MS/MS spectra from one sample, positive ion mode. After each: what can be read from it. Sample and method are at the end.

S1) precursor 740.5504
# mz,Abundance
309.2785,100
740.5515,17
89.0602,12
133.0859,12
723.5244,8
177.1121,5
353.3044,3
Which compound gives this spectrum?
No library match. No formula scored well. By mass alone: 89.0602 C4H9O2+. Eluted at 8.3 min.

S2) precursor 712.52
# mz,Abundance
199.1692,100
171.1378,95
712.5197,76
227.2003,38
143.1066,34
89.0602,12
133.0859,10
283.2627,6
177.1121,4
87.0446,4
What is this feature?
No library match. No formula scored well. By mass alone: 89.0602 C4H9O2+. Eluted at 8.3 min.

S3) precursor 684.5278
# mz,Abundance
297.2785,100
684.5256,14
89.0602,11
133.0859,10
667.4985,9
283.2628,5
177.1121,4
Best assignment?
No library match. No formula scored well. By mass alone: 89.0602 C4H9O2+. Eluted at 8.5 min.

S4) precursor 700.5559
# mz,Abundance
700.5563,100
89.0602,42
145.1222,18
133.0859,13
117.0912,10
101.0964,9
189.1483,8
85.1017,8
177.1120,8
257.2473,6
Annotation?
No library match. No formula scored well. By mass alone: 101.0964 C6H13O+, 89.0602 C4H9O2+, 85.1017 C6H13+. Eluted at 8.5 min.

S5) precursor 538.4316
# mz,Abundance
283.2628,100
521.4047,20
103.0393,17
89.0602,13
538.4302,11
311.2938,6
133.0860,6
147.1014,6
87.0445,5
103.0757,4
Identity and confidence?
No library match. No formula scored well. By mass alone: 103.0393 C4H7O3+, 89.0602 C4H9O2+. Eluted at 8.6 min.

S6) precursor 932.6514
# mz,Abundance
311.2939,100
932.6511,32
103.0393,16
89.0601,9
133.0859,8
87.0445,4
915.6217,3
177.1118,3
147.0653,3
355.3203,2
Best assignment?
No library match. No formula scored well. By mass alone: 103.0393 C4H7O3+, 89.0601 C4H9O2+. Eluted at 8.6 min.

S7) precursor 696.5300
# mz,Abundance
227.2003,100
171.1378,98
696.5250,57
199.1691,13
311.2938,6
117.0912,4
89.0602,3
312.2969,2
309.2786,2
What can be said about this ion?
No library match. No formula scored well. Eluted at 8.7 min.

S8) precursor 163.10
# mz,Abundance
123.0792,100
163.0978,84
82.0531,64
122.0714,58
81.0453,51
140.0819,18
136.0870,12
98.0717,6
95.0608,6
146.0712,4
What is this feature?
Possibly a dimer of the ion at 82.0531. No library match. No formula scored well. By mass alone: 95.0608 C5H7N2+, 81.0453 C4H5N2+. Eluted at 8.8 min.

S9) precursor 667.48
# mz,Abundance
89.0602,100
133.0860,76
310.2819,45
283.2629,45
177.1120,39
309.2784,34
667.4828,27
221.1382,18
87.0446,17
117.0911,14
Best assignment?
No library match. No formula scored well. By mass alone: 89.0602 C4H9O2+, 87.0446 C4H7O2+. Eluted at 8.3 min.

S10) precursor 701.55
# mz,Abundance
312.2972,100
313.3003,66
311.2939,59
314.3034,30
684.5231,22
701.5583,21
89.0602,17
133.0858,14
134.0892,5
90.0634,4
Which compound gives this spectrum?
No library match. No formula scored well. By mass alone: 89.0602 C4H9O2+. Eluted at 8.7 min.

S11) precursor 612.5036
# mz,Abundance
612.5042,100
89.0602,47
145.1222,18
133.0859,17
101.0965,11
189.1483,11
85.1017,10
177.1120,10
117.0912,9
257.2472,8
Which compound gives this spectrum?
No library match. No formula scored well. By mass alone: 101.0965 C6H13O+, 89.0602 C4H9O2+, 85.1017 C6H13+. Eluted at 8.6 min.

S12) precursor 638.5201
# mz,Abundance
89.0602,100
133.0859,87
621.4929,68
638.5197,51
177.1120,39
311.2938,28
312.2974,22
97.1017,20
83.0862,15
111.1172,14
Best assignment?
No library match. No formula scored well. By mass alone: 111.1172 C8H15+, 97.1017 C7H13+, 89.0602 C4H9O2+, 83.0862 C6H11+. Eluted at 8.7 min.

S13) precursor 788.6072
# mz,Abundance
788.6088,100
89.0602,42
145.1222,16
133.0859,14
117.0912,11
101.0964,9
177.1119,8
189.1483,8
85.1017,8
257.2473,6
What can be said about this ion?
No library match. No formula scored well. By mass alone: 101.0964 C6H13O+, 89.0602 C4H9O2+, 85.1017 C6H13+. Eluted at 8.4 min.

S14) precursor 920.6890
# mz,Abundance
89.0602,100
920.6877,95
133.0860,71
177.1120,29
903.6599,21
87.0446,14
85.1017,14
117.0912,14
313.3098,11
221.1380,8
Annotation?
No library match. No formula scored well. By mass alone: 89.0602 C4H9O2+, 87.0446 C4H7O2+, 85.1017 C6H13+. Eluted at 8.5 min.

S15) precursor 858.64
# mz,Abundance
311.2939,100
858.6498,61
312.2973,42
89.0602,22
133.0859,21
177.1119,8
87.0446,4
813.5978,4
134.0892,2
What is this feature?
Ion formula probably C44H90NO14+. The selected precursor is its M+2 isotope peak. (p = 0.51). Eluted at 8.7 min.

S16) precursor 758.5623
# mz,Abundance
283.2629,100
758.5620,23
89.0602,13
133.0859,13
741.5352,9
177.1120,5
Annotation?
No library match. No formula scored well. By mass alone: 89.0602 C4H9O2+. Eluted at 8.4 min.

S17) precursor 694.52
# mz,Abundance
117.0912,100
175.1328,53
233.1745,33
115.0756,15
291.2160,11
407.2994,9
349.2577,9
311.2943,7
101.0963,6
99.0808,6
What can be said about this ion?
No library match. No formula scored well. By mass alone: 115.0756 C6H11O2+, 101.0963 C6H13O+, 99.0808 C6H11O+. Eluted at 8.7 min.

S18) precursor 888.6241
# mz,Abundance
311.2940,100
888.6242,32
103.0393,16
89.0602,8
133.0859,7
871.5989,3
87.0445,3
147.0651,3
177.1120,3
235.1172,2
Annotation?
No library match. No formula scored well. By mass alone: 103.0393 C4H7O3+, 89.0602 C4H9O2+. Eluted at 8.6 min.

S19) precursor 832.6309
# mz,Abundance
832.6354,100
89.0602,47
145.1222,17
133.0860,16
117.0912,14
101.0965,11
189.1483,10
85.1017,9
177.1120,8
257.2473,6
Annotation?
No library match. No formula scored well. By mass alone: 101.0965 C6H13O+, 89.0602 C4H9O2+, 85.1017 C6H13+. Eluted at 8.4 min.

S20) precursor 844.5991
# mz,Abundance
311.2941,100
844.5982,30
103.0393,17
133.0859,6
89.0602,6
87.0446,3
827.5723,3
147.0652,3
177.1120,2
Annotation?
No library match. No formula scored well. By mass alone: 103.0393 C4H7O3+, 89.0602 C4H9O2+. Eluted at 8.6 min.

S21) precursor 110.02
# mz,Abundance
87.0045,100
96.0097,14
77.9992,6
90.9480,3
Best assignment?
Likely magnesium adduct ion: MgC2H4N3O+. (p = 0.92). Eluted at 8.4 min.

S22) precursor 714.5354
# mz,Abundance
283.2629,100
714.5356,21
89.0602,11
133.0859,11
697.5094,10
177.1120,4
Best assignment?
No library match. No formula scored well. By mass alone: 89.0602 C4H9O2+. Eluted at 8.5 min.

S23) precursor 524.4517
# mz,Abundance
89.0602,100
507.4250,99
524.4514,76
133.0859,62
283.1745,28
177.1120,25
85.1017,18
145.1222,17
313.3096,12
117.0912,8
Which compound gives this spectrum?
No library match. No formula scored well. By mass alone: 89.0602 C4H9O2+, 85.1017 C6H13+. Eluted at 8.7 min.

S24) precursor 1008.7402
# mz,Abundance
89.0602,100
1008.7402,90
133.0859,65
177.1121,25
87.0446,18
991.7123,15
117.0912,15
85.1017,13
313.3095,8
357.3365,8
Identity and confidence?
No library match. No formula scored well. By mass alone: 89.0602 C4H9O2+, 87.0446 C4H7O2+, 85.1017 C6H13+. Eluted at 8.4 min.

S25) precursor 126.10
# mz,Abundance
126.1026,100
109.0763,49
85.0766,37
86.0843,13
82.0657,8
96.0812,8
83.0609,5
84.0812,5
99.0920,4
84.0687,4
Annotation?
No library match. No formula scored well. Eluted at 8.8 min.

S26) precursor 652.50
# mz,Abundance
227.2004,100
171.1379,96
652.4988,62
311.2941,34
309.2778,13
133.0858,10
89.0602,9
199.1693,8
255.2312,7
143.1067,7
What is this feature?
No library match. No formula scored well. By mass alone: 89.0602 C4H9O2+. Eluted at 8.8 min.

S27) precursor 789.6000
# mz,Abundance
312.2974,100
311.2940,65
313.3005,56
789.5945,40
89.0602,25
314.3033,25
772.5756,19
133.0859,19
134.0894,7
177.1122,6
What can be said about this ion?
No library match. No formula scored well. By mass alone: 89.0602 C4H9O2+. Eluted at 8.7 min.

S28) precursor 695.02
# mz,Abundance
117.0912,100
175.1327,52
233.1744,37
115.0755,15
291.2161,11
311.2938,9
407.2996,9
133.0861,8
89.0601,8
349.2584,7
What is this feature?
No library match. No formula scored well. By mass alone: 89.0601 C4H9O2+. Eluted at 8.7 min.

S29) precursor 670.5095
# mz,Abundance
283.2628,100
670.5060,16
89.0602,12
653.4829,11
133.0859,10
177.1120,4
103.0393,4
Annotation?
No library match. No formula scored well. By mass alone: 89.0602 C4H9O2+. Eluted at 8.5 min.

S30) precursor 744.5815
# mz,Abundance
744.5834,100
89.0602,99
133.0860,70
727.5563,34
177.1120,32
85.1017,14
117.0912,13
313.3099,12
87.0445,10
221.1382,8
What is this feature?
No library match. No formula scored well. By mass alone: 117.0912 C6H13O2+, 89.0602 C4H9O2+, 87.0445 C4H7O2+, 85.1017 C6H13+. Eluted at 8.5 min.

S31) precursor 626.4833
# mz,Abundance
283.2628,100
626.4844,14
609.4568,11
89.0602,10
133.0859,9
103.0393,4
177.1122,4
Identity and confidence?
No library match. No formula scored well. By mass alone: 89.0602 C4H9O2+. Eluted at 8.5 min.

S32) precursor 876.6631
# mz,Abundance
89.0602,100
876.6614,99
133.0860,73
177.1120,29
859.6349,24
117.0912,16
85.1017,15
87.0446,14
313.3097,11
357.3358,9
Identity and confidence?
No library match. No formula scored well. By mass alone: 89.0602 C4H9O2+, 87.0446 C4H7O2+, 85.1017 C6H13+. Eluted at 8.5 min.

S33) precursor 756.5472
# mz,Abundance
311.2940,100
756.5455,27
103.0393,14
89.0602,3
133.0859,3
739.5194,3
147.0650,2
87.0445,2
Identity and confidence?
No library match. No formula scored well. By mass alone: 103.0393 C4H7O3+. Eluted at 8.6 min.

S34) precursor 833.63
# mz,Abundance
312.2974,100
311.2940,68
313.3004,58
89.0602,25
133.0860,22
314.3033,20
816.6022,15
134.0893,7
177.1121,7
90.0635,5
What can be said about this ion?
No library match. No formula scored well. By mass alone: 89.0602 C4H9O2+. Eluted at 8.7 min.

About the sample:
Organism or sample type: Homo sapiens
MS platform: Q Exactive
Run details: material: feces; method: Q Exactive
Title: AMG SeedGrant
Tags: fecal, American gut, uk gut
